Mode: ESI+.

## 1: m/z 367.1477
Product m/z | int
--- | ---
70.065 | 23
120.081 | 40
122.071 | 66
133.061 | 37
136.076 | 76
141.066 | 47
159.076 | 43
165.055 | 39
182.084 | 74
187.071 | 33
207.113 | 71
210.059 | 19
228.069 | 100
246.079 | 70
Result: C17H23N2O7+; most likely C17H22N2O7 as [M+H]+. No structure assigned. This scan alone may not settle the call. Retention time: 0.7 min.
Peak assignments: 70.065 C4H8N+; 120.081 C8H10N+; 133.061 C4H9N2O3+; 136.076 C8H10NO+; 141.066 C6H9N2O2+; 159.076 C6H11N2O3+; 165.055 C9H9O3+; 182.084 C12H10N2+•; 187.071 C7H11N2O4+; 207.113 C11H15N2O2+; 246.079 C16H10N2O+•

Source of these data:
Organism: Mus musculus
MS platform: Q-Exactive
Preparation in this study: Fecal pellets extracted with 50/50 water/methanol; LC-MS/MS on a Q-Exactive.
Run details: medium: high-fat diet; material: feces; latitude and longitude as deposited: 32.84 N, 117.26 W; cage: 9; dose: 4 weeks; treatment: intermittent hypoxia (IHH); genotype: LDLR knockout; time: collection 4; extract: 50/50 water/methanol; setting: In chamber
Study: Mouse Fecal Metabolites
